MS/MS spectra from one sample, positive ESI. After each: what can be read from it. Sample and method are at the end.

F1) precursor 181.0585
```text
81.034, 43 C5H5O+ (loss of CH5N2NaO2)
85.029, 16 C4H5O2+ (loss of C2H5N2NaO)
97.076, 186 C5H9N2+ (loss of CHNaO3)
98.976, 8
109.029, 21 C6H5O2+ (loss of H5N2NaO)
118.003, 20
119.058, 145 C5H8N2Na+ (loss of CH2O3)
121.065, 28
127.008, 17
137.068, 18 C5H10N2NaO+ (loss of CO2)
157.967, 7
163.038, 8
163.050, 7
181.059, 1000 C6H10N2NaO3+ (precursor)
```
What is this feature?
Ion formula probably C6H10N2NaO3+. Observed at 1.1 min.
Structure candidates for C6H10N2O3 [M+Na]+, most likely first: 5-hydroxyectoine, CC1=NC(C(=O)O)C(O)CN1: 0.24 | 3-hydroxy-5-imino-1-methylpyrrolidine-2-carboxylic acid, CN1C(=N)CC(O)C1C(=O)O: 0.05 | CC1=NCCC(OC(=O)O)N1: 0.04 | something else: 0.67

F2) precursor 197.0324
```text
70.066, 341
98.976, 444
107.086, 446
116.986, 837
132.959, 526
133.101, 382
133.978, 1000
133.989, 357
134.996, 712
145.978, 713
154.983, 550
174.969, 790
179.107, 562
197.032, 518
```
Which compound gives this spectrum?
Ion formula probably C6H10KN2O3+. Another ion of the same compound would help confirm this. Some main peaks are unassigned, so the spectrum may be mixed. Observed at 1.1 min.

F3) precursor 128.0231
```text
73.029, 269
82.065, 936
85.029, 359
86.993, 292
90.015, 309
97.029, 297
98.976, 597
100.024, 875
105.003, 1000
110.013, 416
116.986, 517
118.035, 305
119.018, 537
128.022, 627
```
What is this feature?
Losses from the precursor: H2O to 110.013. Observed at 1.1 min.

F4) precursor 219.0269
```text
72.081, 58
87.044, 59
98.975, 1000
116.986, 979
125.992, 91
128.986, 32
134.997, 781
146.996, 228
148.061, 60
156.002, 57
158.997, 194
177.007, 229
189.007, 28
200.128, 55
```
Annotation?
Unknown. Observed at 1.1 min.

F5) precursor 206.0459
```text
71.074, 14
72.937, 18
85.029, 13
86.097, 228 C5H12N+ (loss of HNaO4S)
94.065, 22
126.089, 42 C5H13NNaO+ (*OCC[N+](C)(C)C)
131.951, 79
146.972, 522 C2H4NaO4S+ (loss of C3H9N)
149.961, 65
164.983, 17
178.035, 11
196.046, 14
206.046, 1000 C5H13NNaO4S+ (precursor)
```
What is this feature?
Likely choline sulfate, C[N+](C)(C)CCOS(=O)(=O)[O-] (C5H13NO4S, [M+Na]+). Likely class: Organic sulfuric acids and derivatives. A better scan would help confirm this. Observed at 1.2 min.
Structure candidates for C5H13NO4S [M+Na]+, most likely first: choline sulfate, C[N+](C)(C)CCOS(=O)(=O)[O-]: 0.76 | something else: 0.24

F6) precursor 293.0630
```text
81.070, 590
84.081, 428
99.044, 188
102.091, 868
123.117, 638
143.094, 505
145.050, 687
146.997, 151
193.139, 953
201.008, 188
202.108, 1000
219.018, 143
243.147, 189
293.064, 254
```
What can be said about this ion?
Fragments with one fitting formula: 84.081 C5H10N+, 81.070 C6H9+. Commonly read as 84.081 (lysine or pipecolate immonium), though other structures fit. Observed at 1.2 min.

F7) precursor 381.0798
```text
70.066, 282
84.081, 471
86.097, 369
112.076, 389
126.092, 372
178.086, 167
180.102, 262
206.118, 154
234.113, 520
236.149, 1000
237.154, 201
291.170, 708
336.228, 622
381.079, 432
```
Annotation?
Fragments with one fitting formula: 86.097 C5H12N+, 84.081 C5H10N+, 70.066 C4H8N+. Commonly read as 86.097 (leucine or isoleucine immonium), 84.081 (lysine or pipecolate immonium), 70.066 (proline immonium), though other structures fit. Observed at 1.2 min.

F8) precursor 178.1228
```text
91.054, 387 C7H7+ (loss of C4H9NO)
119.049, 771 C8H7O+ (loss of C3H9N)
178.123, 1000 C11H16NO+ (precursor)
```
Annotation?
Composition C11H16NO+; not identified further. Observed at 1.2 min.
Structure candidates for C11H16NO [M]+, most likely first: trimethyl(phenacyl)azanium, C[N+](C)(C)CC(=O)c1ccccc1: 0.28 | (2-formylphenyl)methyl-trimethylazanium, C[N+](C)(C)Cc1ccccc1C=O: 0.18 | [(E)-2-(4-hydroxyphenyl)ethenyl]-trimethylazanium, C[N+](C)(C)C=Cc1ccc(O)cc1: 0.13 | trimethyl-(4-methylbenzoyl)azanium, Cc1ccc(C(=O)[N+](C)(C)C)cc1: 0.05 | something else: 0.36

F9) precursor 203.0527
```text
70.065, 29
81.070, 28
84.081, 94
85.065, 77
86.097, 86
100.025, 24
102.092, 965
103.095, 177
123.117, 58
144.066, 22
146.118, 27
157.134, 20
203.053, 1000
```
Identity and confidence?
Ion formula probably C6H12NaO6+. A better scan would help confirm this. Observed at 1.2 min.

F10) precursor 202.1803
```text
72.937, 18
81.070, 19
84.081, 39 C5H10N+ tetrahydropyridinium (piperidine type)
85.065, 52 C5H9O+ (loss of C6H15NO)
100.051, 33
102.091, 716 C5H12NO+ (loss of C6H12O)
123.117, 41 C9H15+ (loss of C2H9NO2)
128.046, 47
130.061, 112
142.086, 19
146.118, 16
174.051, 25
184.073, 36
202.180, 1000 C11H24NO2+ (precursor)
```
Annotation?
Likely 4-Hydroxy-1-(2-hydroxyethyl)-2,2,6,6-tetramethylpiperidine, CC1(C)CC(O)CC(C)(C)N1CCO (C11H23NO2, [M+H]+). Likely class: Piperidines. Observed at 1.2 min.
Structure candidates for C11H23NO2 [M+H]+, most likely first: 4-Hydroxy-1-(2-hydroxyethyl)-2,2,6,6-tetramethylpiperidine, CC1(C)CC(O)CC(C)(C)N1CCO: 0.75 | 1-hydroxy-2,2,6-trimethyl-6-propylpiperidin-4-ol, CCCC1(C)CC(O)CC(C)(C)N1O: 0.03 | something else: 0.22

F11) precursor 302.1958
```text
70.065, 21
81.070, 124 C6H9+
84.081, 72 C5H10N+
102.091, 1000 C5H12NO+
123.117, 261 C9H15+ (loss of C6H13NO5)
128.107, 35
145.050, 51 C6H9O4+ (loss of C9H19NO)
162.076, 27
202.108, 108 C9H16NO4+ (loss of C6H12O)
302.196, 703 C15H28NO5+ (precursor)
```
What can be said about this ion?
Tentatively CC1(C)CC(OC(=O)CCC(=O)O)CC(C)(C)N1CCO or a related isomer (C15H27NO5, [M+H]+). Observed at 1.2 min.
Structure candidates for C15H27NO5 [M+H]+, most likely first: CC1(C)CC(O)CC(C)(C)N1CCOC(=O)CCC(=O)O: 0.30 | CC1(C)CC(OC(=O)CCC(=O)O)CC(C)(C)N1CCO: 0.30 | something else: 0.40

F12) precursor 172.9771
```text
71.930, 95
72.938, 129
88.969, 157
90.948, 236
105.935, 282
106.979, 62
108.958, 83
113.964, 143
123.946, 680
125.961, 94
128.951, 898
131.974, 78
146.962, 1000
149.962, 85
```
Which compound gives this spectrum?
Reads as inorganic or metal-containing ion. Observed at 1.3 min.

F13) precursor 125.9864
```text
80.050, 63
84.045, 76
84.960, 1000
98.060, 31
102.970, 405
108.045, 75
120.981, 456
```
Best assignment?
Reads as calcium adduct ion (CaC3H4NO2+). Observed at 1.3 min.

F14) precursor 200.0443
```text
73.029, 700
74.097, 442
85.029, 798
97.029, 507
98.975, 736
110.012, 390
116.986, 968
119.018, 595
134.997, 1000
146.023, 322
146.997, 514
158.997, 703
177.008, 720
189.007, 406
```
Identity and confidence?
Reads as calcium adduct ion (CaC4H13N2O3Na+). Observed at 1.3 min.

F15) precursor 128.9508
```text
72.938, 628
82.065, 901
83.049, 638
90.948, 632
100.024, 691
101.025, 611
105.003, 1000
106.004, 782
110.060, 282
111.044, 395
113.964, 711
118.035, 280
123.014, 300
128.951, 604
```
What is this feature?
Reads as inorganic or metal-containing ion. A better scan would help confirm this. Observed at 1.3 min.

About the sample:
Organism or sample type: Solanum lycopersicum
MS platform: Q Exactive
Sample: method: Scherzo column, positive ESI, Q Exactive; extract: moist swab (50% ethanol); material: Surface
Data set: Tomato Endophyte Positive Mode
Keywords: Tomato, Endophyte
